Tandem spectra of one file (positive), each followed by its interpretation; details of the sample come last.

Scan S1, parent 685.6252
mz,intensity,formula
105.0701,100,C8H9+
106.0734,8,
117.0702,15,C9H9+
122.0968,8,C8H12N+
131.0860,20,C10H11+
145.1016,7,C11H13+
384.3266,37,C26H42NO+
385.3298,11,
386.3423,67,C26H44NO+
387.3456,20,
401.3531,24,C26H45N2O+
402.3564,8,
403.3688,22,C26H47N2O+
404.3719,7,
ID: Best ion formula, uncertain: C44H81N2O3+. Confidence 0.67. RT 7.3 min.

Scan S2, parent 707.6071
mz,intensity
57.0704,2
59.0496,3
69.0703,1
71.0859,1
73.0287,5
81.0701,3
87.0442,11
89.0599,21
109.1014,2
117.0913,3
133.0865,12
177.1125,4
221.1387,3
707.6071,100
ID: Fragments with one fitting formula: 133.0865 C6H13O3+, 109.1014 C8H13+, 89.0599 C4H9O2+, 87.0442 C4H7O2+, 81.0701 C6H9+, 73.0287 C3H5O2+, 71.0859 C5H11+, 69.0703 C5H9+, 59.0496 C3H7O+, 57.0704 C4H9+. Possible markers: 133.0865 (polyethylene glycol unit), 89.0599 (polyethylene glycol unit). No confident formula. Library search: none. RT 7.3 min.

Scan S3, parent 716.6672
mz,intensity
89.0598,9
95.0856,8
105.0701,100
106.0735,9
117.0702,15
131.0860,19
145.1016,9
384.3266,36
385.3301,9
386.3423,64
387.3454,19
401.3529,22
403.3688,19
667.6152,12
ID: Fragments with one fitting formula: 145.1016 C11H13+, 131.0860 C10H11+, 117.0702 C9H9+, 105.0701 C8H9+, 95.0856 C7H11+, 89.0598 C4H9O2+. No confident formula. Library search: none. RT 7.3 min.

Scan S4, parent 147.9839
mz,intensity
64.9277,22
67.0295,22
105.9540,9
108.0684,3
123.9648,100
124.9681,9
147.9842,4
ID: Reads as inorganic or metal-containing ion. Confidence 0.80. RT 7.3 min.

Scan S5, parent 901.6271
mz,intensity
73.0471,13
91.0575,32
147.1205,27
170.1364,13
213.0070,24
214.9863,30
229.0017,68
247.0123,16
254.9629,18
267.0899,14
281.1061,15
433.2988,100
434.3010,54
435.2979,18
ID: No confident formula. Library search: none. RT 7.3 min.

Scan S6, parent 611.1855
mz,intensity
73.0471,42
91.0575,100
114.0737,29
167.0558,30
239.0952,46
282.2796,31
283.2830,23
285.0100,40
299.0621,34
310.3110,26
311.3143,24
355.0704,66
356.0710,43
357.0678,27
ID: No confident formula. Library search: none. RT 7.3 min.

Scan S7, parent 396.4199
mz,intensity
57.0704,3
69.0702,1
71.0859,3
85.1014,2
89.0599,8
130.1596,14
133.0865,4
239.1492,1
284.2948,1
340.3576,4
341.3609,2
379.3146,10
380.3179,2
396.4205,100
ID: Best ion formula, uncertain: C26H54NO+. RT 7.3 min.

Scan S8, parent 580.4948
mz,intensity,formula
57.0703,5,C4H9+
89.0598,4,
153.0549,8,C8H9O3+
181.0499,8,C9H9O4+
191.1072,5,C12H15O2+
209.1177,100,C12H17O3+
210.1210,13,
237.1124,97,C13H17O4+
238.1157,15,
282.2794,11,C18H36NO+
293.1749,18,C17H25O4+
296.2585,4,
310.3109,7,C20H40NO+
507.4062,5,C31H55O5+ (C4H11N lost)
ID: Likely formula C35H62O5 ([M+NH4]+, ion C35H66NO5+). Confidence 0.83. RT 7.4 min.

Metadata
Instrument: Q-Exactive
Sample metadata: run type: blank
Data set: assorted dataset
Keywords: hypoxia atherosclerosis sleep apnea
